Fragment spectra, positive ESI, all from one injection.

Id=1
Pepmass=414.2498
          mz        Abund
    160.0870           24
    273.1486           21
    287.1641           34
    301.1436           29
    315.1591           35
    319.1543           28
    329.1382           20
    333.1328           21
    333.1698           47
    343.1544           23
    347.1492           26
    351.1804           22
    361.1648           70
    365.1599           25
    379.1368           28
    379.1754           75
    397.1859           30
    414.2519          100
Fragments with one fitting formula: 160.0870 C9H10N3+. Elutes at 370 s.

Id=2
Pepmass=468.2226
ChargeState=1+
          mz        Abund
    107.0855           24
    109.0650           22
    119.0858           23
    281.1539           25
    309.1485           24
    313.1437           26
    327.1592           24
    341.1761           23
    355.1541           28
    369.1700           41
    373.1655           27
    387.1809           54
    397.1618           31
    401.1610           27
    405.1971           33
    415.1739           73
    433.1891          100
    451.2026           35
Likely formula C23H30O9 ([M+NH4]+, ion C23H34NO9+). (p = 0.94). Elutes at 370 s.
Fragment ions: m/z 387.1809 C22H27O6+ loss of CH7NO3 | m/z 373.1655 C21H25O6+ loss of C2H9NO3 | m/z 369.1700 C22H25O5+ loss of CH9NO4 | m/z 355.1541 C21H23O5+ | m/z 327.1592 C20H23O4+ | m/z 309.1485 C20H21O3+ | m/z 119.0858 C9H11+ | m/z 109.0650 C7H9O+ | m/z 107.0855 C8H11+

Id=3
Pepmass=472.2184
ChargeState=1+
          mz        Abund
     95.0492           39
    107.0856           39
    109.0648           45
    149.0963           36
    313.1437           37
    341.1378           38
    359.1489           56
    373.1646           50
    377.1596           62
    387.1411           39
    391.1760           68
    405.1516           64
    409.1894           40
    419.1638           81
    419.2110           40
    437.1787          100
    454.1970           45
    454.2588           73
Likely formula C22H30O10 ([M+NH4]+, ion C22H34NO10+). (p = 0.94). Elutes at 371 s.
Fragment ions: m/z 391.1760 C21H27O7+ loss of CH7NO3 | m/z 377.1596 C20H25O7+ loss of C2H9NO3 | m/z 373.1646 C21H25O6+ loss of CH9NO4 | m/z 359.1489 C20H23O6+ | m/z 341.1378 C20H21O5+ | m/z 313.1437 C19H21O4+ | m/z 149.0963 C10H13O+ | m/z 109.0648 C7H9O+ | m/z 107.0856 C8H11+ | m/z 95.0492 C6H7O+

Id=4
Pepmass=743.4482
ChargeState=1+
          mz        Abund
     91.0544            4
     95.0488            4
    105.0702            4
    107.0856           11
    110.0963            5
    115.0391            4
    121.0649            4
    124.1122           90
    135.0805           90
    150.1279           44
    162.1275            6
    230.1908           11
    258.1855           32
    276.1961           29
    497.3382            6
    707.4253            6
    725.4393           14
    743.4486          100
Tentative formulas, best first: C41H63N2O10+ 0.59. The first would be C41H62N2O10 as [M+H]+. Assuming C41H63N2O10+: main product ions: 725.4393 C41H61N2O9+, 707.4253 C41H59N2O8+, 497.3382 C30H45N2O4+, 276.1961 C17H26NO2+, 258.1855 C17H24NO+, 230.1908 C16H24N+, 162.1275 C11H16N+, 150.1279 C10H16N+, 135.0805 C9H11O+, 124.1122 C8H14N+, 121.0649 C8H9O+, 115.0391 C5H7O3+, 110.0963 C7H12N+, 107.0856 C8H11+, 105.0702 C8H9+, 95.0488 C6H7O+, 91.0544 C7H7+. Losses from the precursor: H2O to 725.4393. Elutes at 375 s.

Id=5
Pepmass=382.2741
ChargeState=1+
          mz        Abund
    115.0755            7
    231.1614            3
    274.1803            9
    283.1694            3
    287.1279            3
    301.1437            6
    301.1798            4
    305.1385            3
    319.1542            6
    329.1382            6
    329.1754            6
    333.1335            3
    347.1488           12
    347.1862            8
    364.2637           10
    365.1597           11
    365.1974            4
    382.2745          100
Losses from the precursor: H2O to 364.2637. Fragments with one fitting formula: 115.0755 C6H11O2+. Elutes at 376 s.

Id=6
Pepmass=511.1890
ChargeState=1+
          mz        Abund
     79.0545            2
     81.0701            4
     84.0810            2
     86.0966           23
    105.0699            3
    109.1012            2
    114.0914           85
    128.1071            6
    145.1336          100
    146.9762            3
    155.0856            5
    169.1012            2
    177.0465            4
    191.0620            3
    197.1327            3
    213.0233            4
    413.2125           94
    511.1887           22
Losses from the precursor: H3PO4 to 413.2125. Fragments with one fitting formula: 145.1336 C7H17N2O+, 128.1071 C7H14NO+, 114.0914 C6H12NO+, 86.0966 C5H12N+. Commonly read as 86.0966 (leucine or isoleucine immonium), though other structures fit. Elutes at 379 s.

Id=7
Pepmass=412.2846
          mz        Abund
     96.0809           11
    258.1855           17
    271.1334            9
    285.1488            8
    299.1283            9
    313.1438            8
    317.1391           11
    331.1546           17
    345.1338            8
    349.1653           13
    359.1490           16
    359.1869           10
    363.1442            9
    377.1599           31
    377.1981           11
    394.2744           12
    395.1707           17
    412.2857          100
Tentative composition C26H38NO3+. Elutes at 380 s.

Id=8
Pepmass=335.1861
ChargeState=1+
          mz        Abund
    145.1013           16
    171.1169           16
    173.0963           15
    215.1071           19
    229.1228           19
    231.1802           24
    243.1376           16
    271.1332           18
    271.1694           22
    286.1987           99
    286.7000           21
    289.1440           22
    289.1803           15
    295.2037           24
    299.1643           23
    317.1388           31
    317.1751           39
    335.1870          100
Tentative composition C19H27O5+. (p = 0.88). Elutes at 382 s.
Fragment ions: m/z 335.1870 C19H27O5+ precursor | m/z 317.1751 C19H25O4+ loss of H2O | m/z 299.1643 C19H23O3+ loss of 2 H2O | m/z 289.1803 C18H25O3+ loss of CH2O2 | m/z 289.1440 C17H21O4+ loss of C2H6O | m/z 271.1694 C18H23O2+ loss of CH2O2 + H2O | m/z 271.1332 C17H19O3+ loss of C2H8O2 | m/z 243.1376 C16H19O2+ loss of C3H8O3 | m/z 229.1228 C15H17O2+ | m/z 215.1071 C14H15O2+ | m/z 173.0963 C12H13O+ | m/z 171.1169 C13H15+ | m/z 145.1013 C11H13+

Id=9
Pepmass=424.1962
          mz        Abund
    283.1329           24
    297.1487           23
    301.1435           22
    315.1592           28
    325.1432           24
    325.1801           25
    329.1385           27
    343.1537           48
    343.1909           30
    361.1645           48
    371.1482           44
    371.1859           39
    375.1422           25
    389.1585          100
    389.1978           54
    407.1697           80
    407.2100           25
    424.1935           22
Likely formula C21H26O8 ([M+NH4]+, ion C21H30NO8+). (p = 0.95). Elutes at 383 s.
Fragment ions: m/z 424.1935 C21H30NO8+ precursor | m/z 407.1697 C21H27O8+ loss of NH3 | m/z 371.1482 C21H23O6+ loss of 2 H2O + NH3 | m/z 361.1645 C20H25O6+ loss of CH5NO2 | m/z 343.1537 C20H23O5+ loss of CH7NO3 | m/z 329.1385 C19H21O5+ loss of C2H9NO3 | m/z 325.1432 C20H21O4+ loss of CH9NO4 | m/z 315.1592 C19H23O4+ | m/z 301.1435 C18H21O4+ | m/z 297.1487 C19H21O3+ | m/z 283.1329 C18H19O3+

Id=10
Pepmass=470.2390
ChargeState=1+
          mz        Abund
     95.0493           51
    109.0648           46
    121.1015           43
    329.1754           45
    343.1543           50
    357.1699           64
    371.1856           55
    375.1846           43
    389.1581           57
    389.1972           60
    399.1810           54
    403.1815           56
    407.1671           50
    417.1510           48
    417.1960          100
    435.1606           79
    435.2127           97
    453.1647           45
Composition C23H36NO9+; not identified further. Another ion of the same compound would help confirm this. (p = 0.97). Elutes at 384 s.
Fragment ions: m/z 399.1810 C23H27O6+ loss of H9NO3 | m/z 389.1972 C22H29O6+ loss of CH7NO3 | m/z 371.1856 C22H27O5+ loss of CH9NO4 | m/z 357.1699 C21H25O5+ | m/z 343.1543 C20H23O5+ | m/z 329.1754 C20H25O4+ | m/z 121.1015 C9H13+ | m/z 109.0648 C7H9O+ | m/z 95.0493 C6H7O+

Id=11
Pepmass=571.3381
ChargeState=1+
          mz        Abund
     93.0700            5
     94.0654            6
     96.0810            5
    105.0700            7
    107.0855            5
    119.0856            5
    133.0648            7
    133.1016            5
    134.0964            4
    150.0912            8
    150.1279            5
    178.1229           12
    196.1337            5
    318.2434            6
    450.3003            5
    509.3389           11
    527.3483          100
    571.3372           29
Likely formula C32H46N2O7 ([M+H]+, ion C32H47N2O7+). (p = 0.89). Elutes at 384 s.
Fragment ions: m/z 571.3372 C32H47N2O7+ precursor | m/z 527.3483 C31H47N2O5+ loss of CO2 | m/z 509.3389 C31H45N2O4+ loss of CH2O3 | m/z 450.3003 C29H40NO3+ | m/z 318.2434 C20H32NO2+ | m/z 196.1337 C11H18NO2+ | m/z 178.1229 C11H16NO+ | m/z 150.1279 C10H16N+ | m/z 150.0912 C9H12NO+ | m/z 134.0964 C9H12N+ | m/z 133.1016 C10H13+ | m/z 133.0648 C9H9O+ | m/z 119.0856 C9H11+ | m/z 107.0855 C8H11+ | m/z 105.0700 C8H9+ | m/z 96.0810 C6H10N+ | m/z 94.0654 C6H8N+ | m/z 93.0700 C7H9+

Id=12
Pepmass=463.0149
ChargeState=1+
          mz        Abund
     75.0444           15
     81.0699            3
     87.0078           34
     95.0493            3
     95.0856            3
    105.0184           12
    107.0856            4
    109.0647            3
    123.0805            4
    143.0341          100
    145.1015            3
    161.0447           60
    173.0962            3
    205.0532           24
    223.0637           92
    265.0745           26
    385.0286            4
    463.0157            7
Tentative formulas, best first: C11H17N2O14P2+ 0.68. The first would be C11H16N2O14P2 as [M+H]+. Assuming C11H17N2O14P2+: fragment formulas: 161.0447 C6H9O5+, 143.0341 C6H7O4+, 105.0184 C3H5O4+, 87.0078 C3H3O3+, 75.0444 C3H7O2+. Elutes at 384 s.

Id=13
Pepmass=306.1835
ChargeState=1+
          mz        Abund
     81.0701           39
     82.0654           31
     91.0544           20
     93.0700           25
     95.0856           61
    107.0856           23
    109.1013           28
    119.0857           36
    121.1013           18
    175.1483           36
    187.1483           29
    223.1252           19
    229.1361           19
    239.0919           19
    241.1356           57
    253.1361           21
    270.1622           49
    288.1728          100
Losses from the precursor: H2O to 288.1728, 2 H2O to 270.1622. Fragments with one fitting formula: 121.1013 C9H13+, 119.0857 C9H11+, 109.1013 C8H13+, 107.0856 C8H11+, 95.0856 C7H11+, 93.0700 C7H9+, 91.0544 C7H7+, 82.0654 C5H8N+, 81.0701 C6H9+. Commonly read as 91.0544 (benzyl or tropylium), though other structures fit. Elutes at 387 s.

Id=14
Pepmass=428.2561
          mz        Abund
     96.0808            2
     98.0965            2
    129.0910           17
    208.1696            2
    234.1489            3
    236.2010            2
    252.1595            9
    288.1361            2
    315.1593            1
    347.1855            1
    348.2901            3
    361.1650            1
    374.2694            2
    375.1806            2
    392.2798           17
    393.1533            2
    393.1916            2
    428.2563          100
Tentative formulas, best first: C22H39NO5P+ 0.16. Losses from the precursor: HCl to 392.2798, HPO3 to 348.2901. Fragments with one fitting formula: 129.0910 C7H13O2+, 98.0965 C6H12N+, 96.0808 C6H10N+. Elutes at 389 s.

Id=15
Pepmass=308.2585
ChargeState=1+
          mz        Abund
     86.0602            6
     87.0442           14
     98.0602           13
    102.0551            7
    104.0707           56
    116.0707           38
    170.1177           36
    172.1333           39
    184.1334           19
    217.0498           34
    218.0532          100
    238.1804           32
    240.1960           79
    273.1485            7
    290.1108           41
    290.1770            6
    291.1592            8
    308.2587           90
Composition C19H34NO2+; not identified further. A better scan would help confirm this. (p = 0.97). Elutes at 389 s.
Fragment ions: m/z 308.2587 C19H34NO2+ precursor | m/z 240.1960 C14H26NO2+ loss of C5H8 | m/z 238.1804 C14H24NO2+ loss of C5H10 | m/z 184.1334 C10H18NO2+ | m/z 172.1333 C9H18NO2+ | m/z 170.1177 C9H16NO2+ | m/z 116.0707 C5H10NO2+ | m/z 104.0707 C4H10NO2+ | m/z 102.0551 C4H8NO2+ | m/z 98.0602 C5H8NO+ | m/z 87.0442 C4H7O2+ | m/z 86.0602 C4H8NO+

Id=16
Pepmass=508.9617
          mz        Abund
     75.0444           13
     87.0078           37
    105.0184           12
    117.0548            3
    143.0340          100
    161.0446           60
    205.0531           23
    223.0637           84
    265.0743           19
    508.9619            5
Fragments with one fitting formula: 161.0446 C6H9O5+, 143.0340 C6H7O4+, 105.0184 C3H5O4+, 87.0078 C3H3O3+, 75.0444 C3H7O2+. Elutes at 395 s.

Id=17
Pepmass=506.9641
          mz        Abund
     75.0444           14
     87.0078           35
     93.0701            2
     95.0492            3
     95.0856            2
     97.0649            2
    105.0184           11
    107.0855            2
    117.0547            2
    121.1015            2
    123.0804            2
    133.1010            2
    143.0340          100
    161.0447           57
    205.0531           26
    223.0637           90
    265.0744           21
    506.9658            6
Fragments with one fitting formula: 161.0447 C6H9O5+, 143.0340 C6H7O4+, 105.0184 C3H5O4+, 87.0078 C3H3O3+, 75.0444 C3H7O2+. Elutes at 397 s.

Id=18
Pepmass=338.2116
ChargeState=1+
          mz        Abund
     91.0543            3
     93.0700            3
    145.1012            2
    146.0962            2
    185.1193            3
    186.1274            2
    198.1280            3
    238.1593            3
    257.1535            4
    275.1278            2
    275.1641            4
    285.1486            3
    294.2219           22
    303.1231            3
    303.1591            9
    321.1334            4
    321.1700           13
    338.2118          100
Likely formula C22H27NO2 ([M+H]+, ion C22H28NO2+). (p = 0.75). Elutes at 398 s.
Fragment ions: m/z 338.2118 C22H28NO2+ precursor | m/z 294.2219 C21H28N+ loss of CO2 | m/z 257.1535 C17H21O2+ loss of C5H7N | m/z 238.1593 C17H20N+ | m/z 198.1280 C14H16N+ | m/z 186.1274 C13H16N+ | m/z 185.1193 C13H15N+• | m/z 146.0962 C10H12N+ | m/z 145.1012 C11H13+ | m/z 93.0700 C7H9+ | m/z 91.0543 C7H7+

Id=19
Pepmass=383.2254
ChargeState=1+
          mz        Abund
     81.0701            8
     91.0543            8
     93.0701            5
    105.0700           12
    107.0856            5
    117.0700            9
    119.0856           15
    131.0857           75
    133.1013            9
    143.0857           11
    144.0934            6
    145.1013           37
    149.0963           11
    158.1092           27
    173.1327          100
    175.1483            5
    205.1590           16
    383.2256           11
Tentative composition C20H32NO6+. The selected precursor is its M+1 isotope peak. (p = 0.54). Elutes at 400 s.

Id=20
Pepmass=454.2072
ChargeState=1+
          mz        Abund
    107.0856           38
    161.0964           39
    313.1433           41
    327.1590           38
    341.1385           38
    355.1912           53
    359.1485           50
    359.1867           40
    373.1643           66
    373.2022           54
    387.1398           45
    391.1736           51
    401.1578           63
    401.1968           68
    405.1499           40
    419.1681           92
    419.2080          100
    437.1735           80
Composition C22H32NO9+; not identified further. (p = 1.00). Elutes at 401 s.
Fragment ions: m/z 373.1643 C21H25O6+ loss of CH7NO3 | m/z 359.1485 C20H23O6+ loss of C2H9NO3 | m/z 341.1385 C20H21O5+ | m/z 327.1590 C20H23O4+ | m/z 313.1433 C19H21O4+ | m/z 161.0964 C11H13O+ | m/z 107.0856 C8H11+

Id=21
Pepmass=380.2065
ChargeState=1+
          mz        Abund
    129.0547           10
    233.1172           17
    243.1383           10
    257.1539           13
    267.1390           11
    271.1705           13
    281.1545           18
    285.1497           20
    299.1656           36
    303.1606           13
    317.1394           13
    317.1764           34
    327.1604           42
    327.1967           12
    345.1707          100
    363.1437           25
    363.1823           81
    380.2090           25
Likely formula C20H26O6 ([M+NH4]+, ion C20H30NO6+). Elutes at 402 s.

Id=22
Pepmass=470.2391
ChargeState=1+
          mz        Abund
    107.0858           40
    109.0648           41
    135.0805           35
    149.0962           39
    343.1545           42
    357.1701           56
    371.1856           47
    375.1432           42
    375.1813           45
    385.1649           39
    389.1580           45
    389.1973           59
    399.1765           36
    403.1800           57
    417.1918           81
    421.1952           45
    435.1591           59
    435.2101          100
Composition C23H36NO9+; not identified further. (p = 1.00). Elutes at 404 s.
Fragment ions: m/z 417.1918 C23H29O7+ loss of 2 H2O + NH3 | m/z 385.1649 C22H25O6+ loss of CH11NO3 | m/z 375.1813 C21H27O6+ loss of C2H9NO3 | m/z 375.1432 C20H23O7+ loss of C3H13NO2 | m/z 371.1856 C22H27O5+ loss of CH9NO4 | m/z 357.1701 C21H25O5+ | m/z 343.1545 C20H23O5+ | m/z 149.0962 C10H13O+ | m/z 135.0805 C9H11O+ | m/z 109.0648 C7H9O+ | m/z 107.0858 C8H11+

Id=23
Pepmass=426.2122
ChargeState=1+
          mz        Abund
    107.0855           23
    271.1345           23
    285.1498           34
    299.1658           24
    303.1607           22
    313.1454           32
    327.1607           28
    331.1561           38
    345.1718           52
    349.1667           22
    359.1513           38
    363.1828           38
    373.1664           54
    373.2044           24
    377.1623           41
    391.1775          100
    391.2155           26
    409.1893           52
Composition C21H32NO8+; not identified further. A better scan would help confirm this. Elutes at 405 s.

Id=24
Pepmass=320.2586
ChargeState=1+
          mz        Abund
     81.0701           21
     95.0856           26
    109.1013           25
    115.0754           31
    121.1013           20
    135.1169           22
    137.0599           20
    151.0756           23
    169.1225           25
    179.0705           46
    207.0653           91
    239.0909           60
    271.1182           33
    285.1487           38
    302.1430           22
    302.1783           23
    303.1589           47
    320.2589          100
Tentative composition C20H34NO2+. (p = 0.69). Elutes at 409 s.
Fragment ions: m/z 320.2589 C20H34NO2+ precursor | m/z 169.1225 C10H17O2+ | m/z 151.0756 C9H11O2+ | m/z 137.0599 C8H9O2+ | m/z 135.1169 C10H15+ | m/z 121.1013 C9H13+ | m/z 115.0754 C6H11O2+ | m/z 109.1013 C8H13+ | m/z 95.0856 C7H11+ | m/z 81.0701 C6H9+

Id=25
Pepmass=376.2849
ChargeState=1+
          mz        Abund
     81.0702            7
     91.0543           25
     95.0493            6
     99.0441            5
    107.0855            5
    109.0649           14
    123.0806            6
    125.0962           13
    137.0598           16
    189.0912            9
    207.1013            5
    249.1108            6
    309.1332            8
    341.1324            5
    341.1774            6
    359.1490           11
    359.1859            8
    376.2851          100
Tentative composition C23H38NO3+. (p = 0.83). Elutes at 409 s.
Fragment ions: m/z 376.2851 C23H38NO3+ precursor | m/z 207.1013 C12H15O3+ | m/z 189.0912 C12H13O2+ | m/z 137.0598 C8H9O2+ | m/z 125.0962 C8H13O+ | m/z 123.0806 C8H11O+ | m/z 109.0649 C7H9O+ | m/z 107.0855 C8H11+ | m/z 99.0441 C5H7O2+ | m/z 95.0493 C6H7O+ | m/z 91.0543 C7H7+ | m/z 81.0702 C6H9+

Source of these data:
Source given for the study: Ocean Environmental Samples
Mass spectrometer: Q Exactive
Sample metadata: method: Q Exactive LC-MS
Study: 220420 PlumesBlooms EnvMetabOrbi
Tags: Ocean
